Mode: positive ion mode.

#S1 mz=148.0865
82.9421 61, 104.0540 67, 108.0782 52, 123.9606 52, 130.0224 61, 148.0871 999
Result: Ion formula probably C8H10N3+. Retention 9.1 min.

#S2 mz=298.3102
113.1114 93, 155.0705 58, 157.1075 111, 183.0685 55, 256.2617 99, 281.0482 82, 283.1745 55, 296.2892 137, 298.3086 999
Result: Ion C19H40NO+, likely [M+H]+ of C19H39NO; structure open. Retention 7.9 min.

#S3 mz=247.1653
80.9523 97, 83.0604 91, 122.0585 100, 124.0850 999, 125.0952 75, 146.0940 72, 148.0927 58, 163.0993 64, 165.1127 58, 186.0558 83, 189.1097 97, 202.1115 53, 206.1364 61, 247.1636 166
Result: Ion formula probably C12H19N6+. A better scan would help confirm this. Much of the strong signal is not assigned to this ion. Retention 9.1 min.

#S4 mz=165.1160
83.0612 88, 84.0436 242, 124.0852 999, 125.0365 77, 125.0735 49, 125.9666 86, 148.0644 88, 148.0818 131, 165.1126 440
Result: By mass alone: 83.0612 C4H7N2+. Retention 9.0 min.

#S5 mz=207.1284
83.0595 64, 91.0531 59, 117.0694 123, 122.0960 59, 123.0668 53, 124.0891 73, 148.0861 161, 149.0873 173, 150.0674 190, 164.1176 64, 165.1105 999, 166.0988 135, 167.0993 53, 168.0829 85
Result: No confident match or formula. Retention 9.0 min.

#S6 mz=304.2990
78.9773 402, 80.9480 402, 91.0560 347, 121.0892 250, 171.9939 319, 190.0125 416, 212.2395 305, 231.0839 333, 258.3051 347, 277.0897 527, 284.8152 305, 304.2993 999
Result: Ion formula probably C21H38N+. Much of the strong signal is not assigned to this ion. Retention 9.3 min.

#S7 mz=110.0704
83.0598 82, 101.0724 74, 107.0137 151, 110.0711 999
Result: Ion formula probably C5H8N3+. A better scan would help confirm this. Retention 8.9 min.

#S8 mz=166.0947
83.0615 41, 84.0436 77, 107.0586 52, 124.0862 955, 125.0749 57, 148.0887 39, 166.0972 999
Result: Ion formula probably C10H13O2+. What was isolated is the M+1 isotope of that ion. Retention 9.2 min.

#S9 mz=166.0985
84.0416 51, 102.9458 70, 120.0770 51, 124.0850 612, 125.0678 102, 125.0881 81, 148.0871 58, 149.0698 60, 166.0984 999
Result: Ion formula probably C8H12N3O+. A better scan would help confirm this. Retention 7.6 min.

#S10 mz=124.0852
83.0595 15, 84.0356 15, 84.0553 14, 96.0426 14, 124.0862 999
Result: Ion formula probably C6H10N3+. Retention 7.8 min.

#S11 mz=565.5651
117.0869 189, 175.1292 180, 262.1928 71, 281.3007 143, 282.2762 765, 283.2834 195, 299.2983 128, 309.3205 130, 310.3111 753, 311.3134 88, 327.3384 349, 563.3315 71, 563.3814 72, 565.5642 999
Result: Ion formula probably C36H73N2O2+. Retention 9.0 min.

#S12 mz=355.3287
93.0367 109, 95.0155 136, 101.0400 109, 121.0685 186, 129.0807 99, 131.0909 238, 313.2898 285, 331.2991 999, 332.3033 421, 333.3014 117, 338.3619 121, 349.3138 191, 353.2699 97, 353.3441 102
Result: Not annotated. Retention 7.8 min.

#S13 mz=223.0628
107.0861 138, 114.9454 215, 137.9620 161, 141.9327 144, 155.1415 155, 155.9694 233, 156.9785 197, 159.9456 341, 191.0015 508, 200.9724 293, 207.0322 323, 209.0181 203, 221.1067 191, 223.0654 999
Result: Ion formula probably C9H19S3+. A better scan would help confirm this. Much of the strong signal is not assigned to this ion. Retention 8.1 min.

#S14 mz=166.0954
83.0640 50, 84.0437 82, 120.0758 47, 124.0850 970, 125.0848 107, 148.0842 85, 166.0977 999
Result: Precursor loses C2H2O to 124.0850. By mass alone: 84.0437 C4H6NO+. Retention 7.9 min.

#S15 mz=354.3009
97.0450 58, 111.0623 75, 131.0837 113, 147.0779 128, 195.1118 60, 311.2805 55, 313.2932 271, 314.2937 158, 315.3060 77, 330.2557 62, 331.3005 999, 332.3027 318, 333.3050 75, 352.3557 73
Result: Ion formula probably C21H40NO3+. Much of the strong signal is not assigned to this ion. Retention 8.1 min.

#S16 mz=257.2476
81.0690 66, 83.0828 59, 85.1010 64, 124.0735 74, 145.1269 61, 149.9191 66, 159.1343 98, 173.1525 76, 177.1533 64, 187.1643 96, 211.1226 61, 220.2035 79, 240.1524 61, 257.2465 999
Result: Ion C16H33O2+, likely [M+H]+ of C16H32O2; structure open. Retention 7.6 min.

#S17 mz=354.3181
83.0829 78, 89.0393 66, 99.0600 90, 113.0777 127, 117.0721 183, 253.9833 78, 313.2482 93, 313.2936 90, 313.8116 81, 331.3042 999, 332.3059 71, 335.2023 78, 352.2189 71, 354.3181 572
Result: By mass alone: 89.0393 C7H5+. Retention 7.3 min.

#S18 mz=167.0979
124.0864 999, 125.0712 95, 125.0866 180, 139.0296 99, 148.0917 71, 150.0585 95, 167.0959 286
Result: Ion C6H13N3NaO+, likely [M+Na]+ of C6H13N3O; structure open. What was isolated is the M+1 isotope of that ion. Estimated probability 0.75. Retention 8.2 min.

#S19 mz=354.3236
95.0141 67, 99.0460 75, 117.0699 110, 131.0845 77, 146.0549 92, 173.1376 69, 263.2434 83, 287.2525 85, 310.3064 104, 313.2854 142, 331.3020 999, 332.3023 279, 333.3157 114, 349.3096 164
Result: By mass alone: 131.0845 C10H11+, 117.0699 C9H9+. Retention 8.0 min.

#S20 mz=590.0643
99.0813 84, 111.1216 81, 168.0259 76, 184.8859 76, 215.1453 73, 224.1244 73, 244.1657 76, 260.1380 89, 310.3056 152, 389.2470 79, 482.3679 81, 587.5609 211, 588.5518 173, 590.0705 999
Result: Likely inorganic or metal-containing ion. A better scan would help confirm this. Estimated probability 0.64. Retention 8.9 min.

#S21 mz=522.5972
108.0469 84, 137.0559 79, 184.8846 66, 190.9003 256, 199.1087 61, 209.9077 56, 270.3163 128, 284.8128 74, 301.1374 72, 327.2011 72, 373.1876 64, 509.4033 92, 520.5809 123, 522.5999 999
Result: Ion formula probably C36H76N+. Retention 9.0 min.

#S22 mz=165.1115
83.0589 82, 84.0456 216, 123.0555 52, 124.0858 999 (C6H10N3+ loss of H4NNa), 125.0817 75, 137.1063 61, 148.0894 98, 165.1133 246
Result: Ion formula probably C6H14N4Na+. This spectrum alone may not be enough to confirm it. Estimated probability 0.73. Retention 9.0 min.

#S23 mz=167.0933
84.0432 83, 124.0865 999 (C6H10N3+ loss of HNCO), 125.0866 240, 125.9629 150, 126.0665 73 (C5H8N3O+ loss of C2H3N), 150.0570 93
Result: Ion C7H11N4O+, likely [M+H]+ of C7H10N4O; structure open. Estimated probability 0.83. Retention 7.5 min.
Possible structures for C7H10N4O [M+H]+ (probability): (2,6-dimethylpyrimidin-4-yl)urea, Cc1cc(NC(N)=O)nc(C)n1 (13%); other (87%)

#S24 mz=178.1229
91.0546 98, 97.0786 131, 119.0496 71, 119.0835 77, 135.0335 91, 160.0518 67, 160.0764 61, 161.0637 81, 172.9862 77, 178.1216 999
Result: Ion formula probably C11H16NO+. Retention 6.9 min.

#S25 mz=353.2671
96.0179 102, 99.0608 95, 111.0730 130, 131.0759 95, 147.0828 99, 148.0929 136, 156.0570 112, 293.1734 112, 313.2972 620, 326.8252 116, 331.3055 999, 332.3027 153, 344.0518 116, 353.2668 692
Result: Ion formula C19H38NaO4+; adduct and structure open. Another ion of the same compound would help confirm this. Much of the strong signal is not assigned to this ion. Retention 7.2 min.

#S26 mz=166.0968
107.0908 28, 123.0649 41, 124.0860 693 (C6H10N3+ loss of C2H2O), 125.0714 57 (C6H9N2O+ loss of C2H3N), 148.0853 64, 151.0127 44, 166.0980 999 (C8H12N3O+ (precursor))
Result: Ion C8H12N3O+, likely [M+H]+ of C8H11N3O; structure open. A better scan would help confirm this. Estimated probability 0.85. Retention 8.8 min.

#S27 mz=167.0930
110.0960 64, 111.0901 82, 123.0992 62, 124.0864 999 (C6H10N3+ loss of HNCO), 125.0710 136 (C6H9N2O+ loss of CH2N2), 126.0572 72, 139.0452 62, 142.9682 54, 150.0532 72, 167.0956 299
Result: Ion C7H11N4O+, likely [M+H]+ of C7H10N4O; structure open. Estimated probability 0.73. Retention 8.5 min.

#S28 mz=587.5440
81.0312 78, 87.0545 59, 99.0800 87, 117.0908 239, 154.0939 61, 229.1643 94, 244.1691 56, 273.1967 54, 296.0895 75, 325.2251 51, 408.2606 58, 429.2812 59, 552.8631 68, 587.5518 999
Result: By mass alone: 87.0545 C3H7N2O+. Retention 9.0 min.

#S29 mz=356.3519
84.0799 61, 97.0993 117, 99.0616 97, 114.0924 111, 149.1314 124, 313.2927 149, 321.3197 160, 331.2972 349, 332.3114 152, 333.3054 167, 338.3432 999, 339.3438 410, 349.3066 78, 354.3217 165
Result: Ion C22H46NO2+, likely [M+H]+ of C22H45NO2; structure open. Retention 7.1 min.

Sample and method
MS platform: maXis
Study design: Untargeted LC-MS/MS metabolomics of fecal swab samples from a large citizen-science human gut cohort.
Run type: blank
Title: AmericanGut3K dataset
Accession: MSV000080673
